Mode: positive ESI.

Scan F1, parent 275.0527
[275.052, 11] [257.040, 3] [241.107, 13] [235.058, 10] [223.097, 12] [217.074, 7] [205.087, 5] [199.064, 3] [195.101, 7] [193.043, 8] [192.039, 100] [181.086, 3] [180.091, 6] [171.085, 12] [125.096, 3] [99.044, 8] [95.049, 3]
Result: Ion formula probably C12H12NaO6+. tR 1.0 min.
Peak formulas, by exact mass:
- 275.052 precursor
- 192.039 C8H9NaO4+•
- 99.044 C5H7O2+ (C7H5NaO4 lost)

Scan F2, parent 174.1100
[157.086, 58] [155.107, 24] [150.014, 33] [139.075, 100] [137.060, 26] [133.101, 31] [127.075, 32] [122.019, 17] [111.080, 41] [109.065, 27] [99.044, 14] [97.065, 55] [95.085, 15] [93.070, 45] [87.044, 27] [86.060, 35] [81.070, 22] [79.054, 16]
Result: Unassigned. tR 1.2 min.

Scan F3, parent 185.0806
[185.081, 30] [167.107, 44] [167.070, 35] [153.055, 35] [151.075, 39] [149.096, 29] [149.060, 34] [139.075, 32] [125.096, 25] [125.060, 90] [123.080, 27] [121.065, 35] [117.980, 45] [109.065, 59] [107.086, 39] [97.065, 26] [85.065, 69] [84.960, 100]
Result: Likely formula C9H12O4 ([M+H]+, ion C9H13O4+). tR 1.2 min.
Peak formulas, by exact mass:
- 185.081 precursor
- 167.070 C9H11O3+ (H2O lost)
- 153.055 C8H9O3+ (CH4O lost)
- 149.060 C9H9O2+ (2 H2O lost)
- 139.075 C8H11O2+ (CH2O2 lost)
- 125.060 C7H9O2+ (C2H4O2 lost)
- 121.065 C8H9O+ (CH2O2 + H2O lost)
- 109.065 C7H9O+ (C2H4O3 lost)
- 107.086 C8H11+ (CH2O4 lost)
- 97.065 C6H9O+ (C3H4O3 lost)
- 85.065 C5H9O+ (C4H4O3 lost)

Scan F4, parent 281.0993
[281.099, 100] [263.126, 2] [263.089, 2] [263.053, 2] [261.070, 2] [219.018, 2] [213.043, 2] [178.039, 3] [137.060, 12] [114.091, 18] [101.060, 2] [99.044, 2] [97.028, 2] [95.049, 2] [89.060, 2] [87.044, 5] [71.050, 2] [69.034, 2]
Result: Ion formula probably C12H18NaO6+. This scan alone may not settle the call. tR 1.1 min.
Peak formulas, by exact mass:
- 281.099 precursor
- 263.089 C12H16NaO5+ (H2O lost)
- 137.060 C8H9O2+ (C4H9NaO4 lost)
- 101.060 C5H9O2+ (C7H9NaO4 lost)
- 99.044 C5H7O2+ (C7H11NaO4 lost)
- 97.028 C5H5O2+ (C7H13NaO4 lost)
- 95.049 C6H7O+ (C6H11NaO5 lost)
- 89.060 C4H9O2+ (C8H9NaO4 lost)
- 87.044 C4H7O2+ (C8H11NaO4 lost)
- 71.050 C4H7O+
- 69.034 C4H5O+

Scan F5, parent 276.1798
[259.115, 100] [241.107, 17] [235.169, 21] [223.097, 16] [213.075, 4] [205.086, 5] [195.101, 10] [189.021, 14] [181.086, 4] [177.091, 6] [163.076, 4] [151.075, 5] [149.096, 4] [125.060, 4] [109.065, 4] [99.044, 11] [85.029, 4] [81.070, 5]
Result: Ion formula probably C13H26NO5+. This ion alone may not settle the call. Some main peaks are unassigned, so the spectrum may be mixed. tR 1.1 min.

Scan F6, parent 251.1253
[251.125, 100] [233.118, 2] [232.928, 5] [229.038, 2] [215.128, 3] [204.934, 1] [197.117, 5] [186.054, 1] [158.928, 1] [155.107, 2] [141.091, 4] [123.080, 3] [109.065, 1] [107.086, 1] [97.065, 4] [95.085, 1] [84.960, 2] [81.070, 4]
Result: Ion formula probably C12H20NaO4+. tR 1.1 min.
Peak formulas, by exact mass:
- 251.125 precursor
- 215.128 C11H19O4+ (CHNa lost)
- 197.117 C11H17O3+ (CH3NaO lost)
- 155.107 C9H15O2+ (C3H5NaO2 lost)
- 141.091 C8H13O2+ (C4H7NaO2 lost)
- 109.065 C7H9O+ (C5H11NaO3 lost)
- 107.086 C8H11+ (C4H9NaO4 lost)
- 97.065 C6H9O+ (C6H11NaO3 lost)
- 95.085 C7H11+ (C5H9NaO4 lost)
- 81.070 C6H9+ (C6H11NaO4 lost)

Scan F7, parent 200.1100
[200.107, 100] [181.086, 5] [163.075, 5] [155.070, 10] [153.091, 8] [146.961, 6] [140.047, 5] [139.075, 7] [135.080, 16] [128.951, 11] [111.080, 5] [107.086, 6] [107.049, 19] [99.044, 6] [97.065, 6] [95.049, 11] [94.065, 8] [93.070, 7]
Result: Fragments with one fitting formula: 107.086 C8H11+, 94.065 C6H8N+, 93.070 C7H9+. Tentative formulas, best first: C10H18NOS+ (53% of fragment height). tR 1.2 min.

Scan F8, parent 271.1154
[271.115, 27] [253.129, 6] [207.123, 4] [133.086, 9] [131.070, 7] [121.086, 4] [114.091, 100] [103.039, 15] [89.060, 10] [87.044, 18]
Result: Ion formula probably C11H20NaO6+. This scan alone may not settle the call. Some main peaks are unassigned, so the spectrum may be mixed. tR 1.2 min.

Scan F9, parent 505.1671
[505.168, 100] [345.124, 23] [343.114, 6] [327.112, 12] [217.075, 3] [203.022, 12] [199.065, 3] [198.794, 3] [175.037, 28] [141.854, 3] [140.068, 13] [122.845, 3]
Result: Ion formula C23H30NaO11+; adduct and structure open. This scan alone may not settle the call. tR 1.0 min.

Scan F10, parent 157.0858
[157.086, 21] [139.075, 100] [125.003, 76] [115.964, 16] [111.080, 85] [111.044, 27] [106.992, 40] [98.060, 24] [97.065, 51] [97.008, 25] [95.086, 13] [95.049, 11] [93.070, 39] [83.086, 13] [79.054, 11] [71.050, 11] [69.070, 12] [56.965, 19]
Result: Likely formula C8H12O3 ([M+H]+, ion C8H13O3+). tR 1.0 min.
Peak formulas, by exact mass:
- 157.086 precursor
- 139.075 C8H11O2+ (H2O lost)
- 111.080 C7H11O+ (CH2O2 lost)
- 111.044 C6H7O2+ (C2H6O lost)
- 97.065 C6H9O+ (C2H4O2 lost)
- 95.086 C7H11+ (CH2O3 lost)
- 95.049 C6H7O+ (C2H6O2 lost)
- 93.070 C7H9+ (CH2O2 + H2O lost)
- 83.086 C6H11+ (C2H2O3 lost)
- 79.054 C6H7+ (C2H6O3 lost)
- 71.050 C4H7O+ (C4H6O2 lost)
- 69.070 C5H9+ (C3H4O3 lost)

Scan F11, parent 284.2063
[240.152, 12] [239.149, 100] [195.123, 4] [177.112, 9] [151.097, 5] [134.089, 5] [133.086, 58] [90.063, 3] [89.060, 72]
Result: Tentatively 3,6,9,12,15-Pentaoxaheptadecan-1-ol, CCOCCOCCOCCOCCOCCO (C12H26O6, [M+NH4]+). tR 1.1 min.
Candidates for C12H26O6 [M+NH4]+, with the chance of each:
- 3,6,9,12,15-Pentaoxaheptadecan-1-ol, CCOCCOCCOCCOCCOCCO (55%)
- something else (45%)
Peak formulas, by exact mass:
- 239.149 C10H23O6+ (C2H7N lost)
- 151.097 C6H15O4+ (C6H15NO2 lost)
- 133.086 C6H13O3+ (C6H17NO3 lost)
- 89.060 C4H9O2+ (C8H21NO4 lost)

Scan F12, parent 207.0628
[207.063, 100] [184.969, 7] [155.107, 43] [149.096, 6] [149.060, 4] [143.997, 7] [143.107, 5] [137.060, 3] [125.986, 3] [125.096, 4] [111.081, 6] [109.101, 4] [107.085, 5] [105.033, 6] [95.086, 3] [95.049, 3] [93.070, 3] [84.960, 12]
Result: Ion formula C9H12NaO4+; adduct and structure open. This ion alone may not settle the call. tR 1.1 min.

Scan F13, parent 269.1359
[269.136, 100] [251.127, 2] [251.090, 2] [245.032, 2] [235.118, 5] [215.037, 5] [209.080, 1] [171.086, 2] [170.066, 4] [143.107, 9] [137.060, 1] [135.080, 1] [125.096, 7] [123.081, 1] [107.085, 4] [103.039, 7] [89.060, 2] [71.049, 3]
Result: Ion formula probably C12H22NaO5+. The call may need more than this one scan. tR 1.0 min.
Peak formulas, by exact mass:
- 269.136 precursor
- 143.107 C8H15O2+ (C4H7NaO3 lost)
- 137.060 C8H9O2+ (C4H13NaO3 lost)
- 135.080 C9H11O+ (C3H11NaO4 lost)
- 107.085 C8H11+ (C4H11NaO5 lost)
- 103.039 C4H7O3+ (C8H15NaO2 lost)
- 89.060 C4H9O2+ (C8H13NaO3 lost)
- 71.049 C4H7O+ (C8H15NaO4 lost)

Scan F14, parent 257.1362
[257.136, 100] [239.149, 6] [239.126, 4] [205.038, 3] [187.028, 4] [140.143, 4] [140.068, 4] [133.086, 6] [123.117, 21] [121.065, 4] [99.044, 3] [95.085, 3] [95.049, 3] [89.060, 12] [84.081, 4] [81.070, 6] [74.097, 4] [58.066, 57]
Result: Fragments with one fitting formula: 95.085 C7H11+, 89.060 C4H9O2+, 84.081 C5H10N+, 81.070 C6H9+, 74.097 C4H12N+, 58.066 C3H8N+. Possible markers: 89.060 (polyethylene glycol unit). tR 1.0 min.

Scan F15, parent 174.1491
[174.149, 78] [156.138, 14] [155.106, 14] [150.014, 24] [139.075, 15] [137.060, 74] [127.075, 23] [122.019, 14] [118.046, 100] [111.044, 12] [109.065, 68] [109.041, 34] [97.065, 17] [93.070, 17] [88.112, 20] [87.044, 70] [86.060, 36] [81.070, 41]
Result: Likely formula C9H19NO2 ([M+H]+, ion C9H20NO2+). Some main peaks are unassigned, so the spectrum may be mixed. tR 1.1 min.

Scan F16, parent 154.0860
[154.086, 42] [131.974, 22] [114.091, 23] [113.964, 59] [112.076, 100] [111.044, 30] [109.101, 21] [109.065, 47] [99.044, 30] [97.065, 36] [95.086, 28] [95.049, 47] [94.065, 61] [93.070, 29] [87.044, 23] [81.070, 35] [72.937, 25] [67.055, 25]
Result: Ion formula probably C8H12NO2+. tR 1.2 min.
Peak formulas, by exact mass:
- 154.086 precursor
- 112.076 C6H10NO+ (C2H2O lost)
- 111.044 C6H7O2+ (C2H5N lost)
- 109.065 C7H9O+ (CH3NO lost)
- 99.044 C5H7O2+ (C3H5N lost)
- 97.065 C6H9O+ (C2H3NO lost)
- 95.086 C7H11+ (CHNO2 lost)
- 95.049 C6H7O+ (C2H5NO lost)
- 94.065 C6H8N+ (C2H4O2 lost)
- 93.070 C7H9+ (CH3NO2 lost)
- 87.044 C4H7O2+ (C4H5N lost)
- 81.070 C6H9+ (C2H3NO2 lost)
- 67.055 C5H7+ (C3H5NO2 lost)

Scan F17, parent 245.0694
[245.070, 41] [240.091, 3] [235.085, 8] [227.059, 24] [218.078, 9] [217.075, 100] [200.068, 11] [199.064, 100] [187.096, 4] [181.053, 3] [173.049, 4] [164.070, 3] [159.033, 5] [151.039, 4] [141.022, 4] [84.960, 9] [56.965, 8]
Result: Likely metal adduct ion. tR 1.0 min.

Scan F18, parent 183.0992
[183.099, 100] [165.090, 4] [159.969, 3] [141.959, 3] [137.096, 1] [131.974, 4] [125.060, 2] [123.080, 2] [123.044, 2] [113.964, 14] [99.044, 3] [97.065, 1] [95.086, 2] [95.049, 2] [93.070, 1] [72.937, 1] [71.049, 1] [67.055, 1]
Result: Ion formula probably C6H11N6O+. This scan alone may not settle the call. tR 1.1 min.

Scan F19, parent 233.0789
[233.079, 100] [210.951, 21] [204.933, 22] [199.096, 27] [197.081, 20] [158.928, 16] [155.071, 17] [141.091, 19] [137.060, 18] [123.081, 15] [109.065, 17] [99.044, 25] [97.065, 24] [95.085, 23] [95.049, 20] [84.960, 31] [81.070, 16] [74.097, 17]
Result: Ion formula probably C11H14NaO4+. This scan alone may not settle the call. tR 1.2 min.
Peak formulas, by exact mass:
- 233.079 precursor
- 197.081 C10H13O4+ (CHNa lost)
- 155.071 C8H11O3+ (C3H3NaO lost)
- 141.091 C8H13O2+ (C3HNaO2 lost)
- 137.060 C8H9O2+ (C3H5NaO2 lost)
- 109.065 C7H9O+ (C4H5NaO3 lost)
- 99.044 C5H7O2+ (C6H7NaO2 lost)
- 97.065 C6H9O+ (C5H5NaO3 lost)
- 95.085 C7H11+ (C4H3NaO4 lost)
- 95.049 C6H7O+ (C5H7NaO3 lost)
- 81.070 C6H9+ (C5H5NaO4 lost)

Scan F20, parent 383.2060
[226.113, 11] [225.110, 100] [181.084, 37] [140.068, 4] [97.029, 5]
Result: Ion formula probably C18H32NaO7+. The call may need more than this one scan. tR 1.2 min.
Peak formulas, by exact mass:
- 225.110 C10H18NaO4+ (C8H14O3 lost)
- 181.084 C8H14NaO3+
- 97.029 C5H5O2+

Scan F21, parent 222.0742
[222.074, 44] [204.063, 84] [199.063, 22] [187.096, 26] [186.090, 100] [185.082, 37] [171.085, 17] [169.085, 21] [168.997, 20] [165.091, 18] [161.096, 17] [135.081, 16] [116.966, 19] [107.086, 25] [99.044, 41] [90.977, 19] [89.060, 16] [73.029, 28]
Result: Ion formula probably C9H13NNaO4+. This scan alone may not settle the call. tR 1.0 min.
Peak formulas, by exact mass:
- 222.074 precursor
- 204.063 C9H11NNaO3+ (H2O lost)
- 185.082 C9H13O4+ (NNa lost)
- 169.085 C9H13O3+ (NNaO lost)
- 135.081 C9H11O+ (H2NNaO3 lost)
- 107.086 C8H11+ (CH2NNaO4 lost)
- 99.044 C5H7O2+ (C4H6NNaO2 lost)
- 89.060 C4H9O2+ (C5H4NNaO2 lost)
- 73.029 C3H5O2+ (C6H8NNaO2 lost)

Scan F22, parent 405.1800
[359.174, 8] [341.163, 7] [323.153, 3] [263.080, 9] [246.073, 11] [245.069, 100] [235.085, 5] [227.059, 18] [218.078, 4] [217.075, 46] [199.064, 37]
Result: Tentative formulas, best first: C16H29N4O6S+ (95% of fragment height). tR 1.0 min.

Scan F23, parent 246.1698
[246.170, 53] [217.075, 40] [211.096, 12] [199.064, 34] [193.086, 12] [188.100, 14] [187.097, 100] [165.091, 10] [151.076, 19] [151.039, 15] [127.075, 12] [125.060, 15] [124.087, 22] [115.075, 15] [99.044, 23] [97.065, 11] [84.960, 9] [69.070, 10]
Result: Likely formula C12H24NO4 ([M]+, ion C12H24NO4+). tR 1.1 min.
Candidates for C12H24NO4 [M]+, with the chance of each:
- 2-(6-carboxyhexanoyloxy)ethyl-trimethylazanium, C[N+](C)(C)CCOC(=O)CCCCCC(=O)O (in silico) (12%)
- something else (88%)
Peak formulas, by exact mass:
- 246.170 precursor
- 187.097 C9H15O4+ (C3H9N lost)
- 165.091 C10H13O2+ (C2H11NO2 lost)
- 151.076 C9H11O2+ (C3H13NO2 lost)
- 127.075 C7H11O2+ (C5H13NO2 lost)
- 125.060 C7H9O2+ (C5H15NO2 lost)
- 115.075 C6H11O2+ (C6H13NO2 lost)
- 99.044 C5H7O2+ (C7H17NO2 lost)
- 97.065 C6H9O+ (C6H15NO3 lost)
- 69.070 C5H9+ (C7H15NO4 lost)

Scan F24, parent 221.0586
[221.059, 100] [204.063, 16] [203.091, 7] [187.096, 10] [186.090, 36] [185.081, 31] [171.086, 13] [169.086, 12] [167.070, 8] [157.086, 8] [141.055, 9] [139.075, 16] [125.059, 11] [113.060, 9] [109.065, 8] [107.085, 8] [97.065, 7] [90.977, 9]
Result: Ion formula probably C10H10ClN4+. This scan alone may not settle the call. tR 1.0 min.

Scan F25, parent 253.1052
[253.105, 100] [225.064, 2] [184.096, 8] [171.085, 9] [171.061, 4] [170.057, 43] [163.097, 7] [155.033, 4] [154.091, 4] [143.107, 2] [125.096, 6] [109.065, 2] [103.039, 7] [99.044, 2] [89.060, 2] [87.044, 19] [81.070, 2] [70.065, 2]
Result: Likely formula C11H18O5 ([M+Na]+, ion C11H18NaO5+). This scan alone may not settle the call. tR 1.0 min.
Peak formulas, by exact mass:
- 253.105 precursor
- 170.057 C8H10O4+•
- 163.097 C7H15O4+ (C4H3NaO lost)
- 155.033 C7H7O4+ (C4H11NaO lost)
- 143.107 C8H15O2+ (C3H3NaO3 lost)
- 109.065 C7H9O+ (C4H9NaO4 lost)
- 103.039 C4H7O3+ (C7H11NaO2 lost)
- 99.044 C5H7O2+ (C6H11NaO3 lost)
- 89.060 C4H9O2+ (C7H9NaO3 lost)
- 87.044 C4H7O2+ (C7H11NaO3 lost)
- 81.070 C6H9+ (C5H9NaO5 lost)

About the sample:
Sample origin: Homo sapiens
MS platform: Q Exactive
Run details: time: day 3; extract: ethanol-water (9:1); method: C18 reverse phase, positive ESI, Q Exactive; material: arm skin swab
Keywords: SEED, untargeted metabolomics, fecal
